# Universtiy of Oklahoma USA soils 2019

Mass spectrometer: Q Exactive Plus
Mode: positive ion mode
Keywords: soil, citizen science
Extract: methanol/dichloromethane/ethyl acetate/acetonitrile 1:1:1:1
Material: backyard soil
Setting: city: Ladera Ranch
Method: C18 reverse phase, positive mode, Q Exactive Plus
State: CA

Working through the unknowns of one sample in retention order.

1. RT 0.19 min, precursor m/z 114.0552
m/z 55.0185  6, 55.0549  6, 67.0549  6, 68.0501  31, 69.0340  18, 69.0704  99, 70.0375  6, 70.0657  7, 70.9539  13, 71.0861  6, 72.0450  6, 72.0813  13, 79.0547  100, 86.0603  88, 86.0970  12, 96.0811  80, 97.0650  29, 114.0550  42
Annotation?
Mass differences fit CO to 86.0603, CH3NO to 69.0340, CH2O2 to 68.0501. Fragments: 86.0603 C4H8NO+, 70.0657 C4H8N+, 69.0340 C4H5O+, 68.0501 C4H6N+. Likely formula C5H7NO2 ([M+H]+, ion C5H8NO2+).

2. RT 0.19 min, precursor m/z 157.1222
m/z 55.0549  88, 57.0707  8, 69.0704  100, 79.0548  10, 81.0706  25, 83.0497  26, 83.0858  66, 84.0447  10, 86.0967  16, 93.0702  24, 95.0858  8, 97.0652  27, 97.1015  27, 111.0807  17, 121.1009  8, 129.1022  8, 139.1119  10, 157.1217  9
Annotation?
Mass differences fit C2H6O to 111.0807, C2H4O2 to 97.1015. Fragments with one fitting formula: 111.0807 C7H11O+, 97.1015 C7H13+, 97.0652 C6H9O+, 83.0858 C6H11+, 83.0497 C5H7O+, 81.0706 C6H9+, 69.0704 C5H9+, 55.0549 C4H7+. No formula scored well. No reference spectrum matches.

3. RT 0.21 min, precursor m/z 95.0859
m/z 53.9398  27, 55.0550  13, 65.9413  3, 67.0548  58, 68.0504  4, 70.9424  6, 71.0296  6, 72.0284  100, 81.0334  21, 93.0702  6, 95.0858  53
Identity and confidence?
Mass differences fit C2H4 to 67.0548. Fragment formulas: 67.0548 C5H7+, 55.0550 C4H7+. Tentative composition C7H11+.

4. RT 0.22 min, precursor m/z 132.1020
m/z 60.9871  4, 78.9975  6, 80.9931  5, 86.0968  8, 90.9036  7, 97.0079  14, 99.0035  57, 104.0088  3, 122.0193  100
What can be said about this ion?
Composition C6H14NO2+; not identified further. Much of the strong signal is not assigned to this ion.

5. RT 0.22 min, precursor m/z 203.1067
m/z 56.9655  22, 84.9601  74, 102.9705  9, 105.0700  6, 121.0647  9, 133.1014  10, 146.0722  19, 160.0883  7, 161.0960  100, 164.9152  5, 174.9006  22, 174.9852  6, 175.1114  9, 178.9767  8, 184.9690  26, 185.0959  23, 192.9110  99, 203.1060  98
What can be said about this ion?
Mass differences fit H2O to 185.0959, C2H2O to 161.0960. Tentative composition C13H15O2+. This scan alone may not settle the call. Much of the strong signal is not assigned to this ion.

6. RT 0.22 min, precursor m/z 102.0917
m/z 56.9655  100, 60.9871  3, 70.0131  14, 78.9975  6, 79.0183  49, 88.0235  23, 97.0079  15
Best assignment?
Tentative composition C5H12NO+. The call may need more than this one scan. Much of the strong signal is not assigned to this ion.

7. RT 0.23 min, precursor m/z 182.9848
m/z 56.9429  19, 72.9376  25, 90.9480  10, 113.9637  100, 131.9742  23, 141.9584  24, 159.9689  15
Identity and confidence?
Likely inorganic or metal-containing ion. (p = 0.80)

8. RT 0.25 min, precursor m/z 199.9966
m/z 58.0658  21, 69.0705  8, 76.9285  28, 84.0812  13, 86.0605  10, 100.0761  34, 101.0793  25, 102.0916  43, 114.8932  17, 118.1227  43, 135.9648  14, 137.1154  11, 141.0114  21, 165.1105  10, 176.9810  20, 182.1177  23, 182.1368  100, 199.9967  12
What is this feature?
No formula scored well. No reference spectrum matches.

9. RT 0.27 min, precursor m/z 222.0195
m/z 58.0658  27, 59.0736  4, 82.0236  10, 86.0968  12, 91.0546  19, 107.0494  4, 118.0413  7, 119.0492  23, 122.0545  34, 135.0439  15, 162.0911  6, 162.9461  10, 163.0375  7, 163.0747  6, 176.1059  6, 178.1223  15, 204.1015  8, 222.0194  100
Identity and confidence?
Mass differences fit C3H9N to 162.9461. Tentative composition C5H13KNO4S+. The call may need more than this one scan.

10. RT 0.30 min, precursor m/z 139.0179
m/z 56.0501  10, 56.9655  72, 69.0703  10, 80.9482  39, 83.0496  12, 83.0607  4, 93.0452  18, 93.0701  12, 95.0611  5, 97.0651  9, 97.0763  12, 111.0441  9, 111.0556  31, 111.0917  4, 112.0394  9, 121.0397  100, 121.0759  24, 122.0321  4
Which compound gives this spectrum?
Probably not a sample metabolite as such: calcium adduct ion, CaC4H7N2O+. This scan alone may not settle the call. (p = 0.90)

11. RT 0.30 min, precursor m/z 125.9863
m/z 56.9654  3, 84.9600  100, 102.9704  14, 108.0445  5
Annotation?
Probably not a sample metabolite as such: calcium adduct ion, CaC3H4NO2+. (p = 0.65)

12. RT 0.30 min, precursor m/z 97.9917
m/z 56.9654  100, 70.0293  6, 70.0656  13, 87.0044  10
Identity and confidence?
Likely inorganic or metal-containing ion. (p = 0.80)

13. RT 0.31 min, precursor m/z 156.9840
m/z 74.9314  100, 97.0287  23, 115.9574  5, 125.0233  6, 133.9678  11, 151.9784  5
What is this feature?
Likely inorganic or metal-containing ion. (p = 0.80)

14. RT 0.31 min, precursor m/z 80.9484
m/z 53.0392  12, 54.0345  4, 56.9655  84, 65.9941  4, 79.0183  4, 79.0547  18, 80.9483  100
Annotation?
Likely inorganic or metal-containing ion. This scan alone may not settle the call. (p = 0.78)

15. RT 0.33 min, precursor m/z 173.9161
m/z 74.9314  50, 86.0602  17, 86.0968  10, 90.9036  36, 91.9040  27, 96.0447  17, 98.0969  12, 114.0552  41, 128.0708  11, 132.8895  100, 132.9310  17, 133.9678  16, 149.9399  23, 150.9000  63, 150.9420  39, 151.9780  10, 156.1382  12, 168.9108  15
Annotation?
Likely inorganic or metal-containing ion. This scan alone may not settle the call. (p = 0.78)

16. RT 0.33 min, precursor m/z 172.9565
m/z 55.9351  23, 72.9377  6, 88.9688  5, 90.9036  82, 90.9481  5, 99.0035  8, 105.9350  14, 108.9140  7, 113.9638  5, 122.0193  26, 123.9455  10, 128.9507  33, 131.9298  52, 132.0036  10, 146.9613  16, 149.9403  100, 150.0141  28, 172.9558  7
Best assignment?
Likely inorganic or metal-containing ion. This scan alone may not settle the call. (p = 0.78)

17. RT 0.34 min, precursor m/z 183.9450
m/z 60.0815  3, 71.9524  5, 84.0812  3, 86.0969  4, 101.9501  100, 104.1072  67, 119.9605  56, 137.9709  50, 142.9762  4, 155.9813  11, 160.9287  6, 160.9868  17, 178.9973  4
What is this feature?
Likely inorganic or metal-containing ion. (p = 0.80)

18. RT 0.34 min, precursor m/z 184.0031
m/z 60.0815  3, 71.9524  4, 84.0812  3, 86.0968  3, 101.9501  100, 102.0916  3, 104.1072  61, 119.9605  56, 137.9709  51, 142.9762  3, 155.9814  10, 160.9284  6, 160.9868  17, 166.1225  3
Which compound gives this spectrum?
Likely inorganic or metal-containing ion. (p = 0.80)

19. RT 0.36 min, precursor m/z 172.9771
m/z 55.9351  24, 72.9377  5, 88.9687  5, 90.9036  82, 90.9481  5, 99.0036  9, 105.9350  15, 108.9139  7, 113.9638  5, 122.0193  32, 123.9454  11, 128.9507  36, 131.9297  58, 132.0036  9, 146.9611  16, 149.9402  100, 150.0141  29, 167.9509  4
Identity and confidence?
Likely inorganic or metal-containing ion. (p = 0.80)

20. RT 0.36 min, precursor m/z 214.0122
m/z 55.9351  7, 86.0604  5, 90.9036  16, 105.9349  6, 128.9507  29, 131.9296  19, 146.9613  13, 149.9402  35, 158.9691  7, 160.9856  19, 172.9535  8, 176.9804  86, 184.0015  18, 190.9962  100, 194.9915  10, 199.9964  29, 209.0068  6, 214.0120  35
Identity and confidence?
Likely inorganic or metal-containing ion. (p = 0.80)

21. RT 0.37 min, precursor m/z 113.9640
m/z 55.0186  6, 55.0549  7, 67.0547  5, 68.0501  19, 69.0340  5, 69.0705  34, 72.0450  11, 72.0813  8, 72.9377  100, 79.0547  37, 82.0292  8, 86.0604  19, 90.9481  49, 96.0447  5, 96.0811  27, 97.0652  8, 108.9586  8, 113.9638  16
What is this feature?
Probably not a sample metabolite as such: iron adduct ion, FeC2H4NO+. (p = 0.97)

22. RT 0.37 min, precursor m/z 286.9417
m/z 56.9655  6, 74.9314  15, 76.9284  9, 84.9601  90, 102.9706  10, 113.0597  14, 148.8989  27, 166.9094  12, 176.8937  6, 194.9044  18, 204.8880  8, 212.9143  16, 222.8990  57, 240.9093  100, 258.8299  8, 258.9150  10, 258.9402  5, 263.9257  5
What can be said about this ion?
Likely inorganic or metal-containing ion. (p = 0.80)

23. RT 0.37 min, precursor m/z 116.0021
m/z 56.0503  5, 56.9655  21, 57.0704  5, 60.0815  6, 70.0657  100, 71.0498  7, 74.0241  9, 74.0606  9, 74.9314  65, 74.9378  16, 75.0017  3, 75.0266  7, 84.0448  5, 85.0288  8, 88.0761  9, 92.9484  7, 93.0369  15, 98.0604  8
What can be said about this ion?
No formula scored well. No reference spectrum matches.

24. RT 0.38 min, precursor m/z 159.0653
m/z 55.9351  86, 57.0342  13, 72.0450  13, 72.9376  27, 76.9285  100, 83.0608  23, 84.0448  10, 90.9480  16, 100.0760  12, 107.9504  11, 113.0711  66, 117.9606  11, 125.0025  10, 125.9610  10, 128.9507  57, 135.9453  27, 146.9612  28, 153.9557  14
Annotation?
Tentative composition C7H11O4+. This scan alone may not settle the call. Much of the strong signal is not assigned to this ion.

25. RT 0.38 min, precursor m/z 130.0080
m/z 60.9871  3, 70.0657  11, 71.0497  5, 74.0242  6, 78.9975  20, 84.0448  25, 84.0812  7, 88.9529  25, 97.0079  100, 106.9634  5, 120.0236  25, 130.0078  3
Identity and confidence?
No formula scored well. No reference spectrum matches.
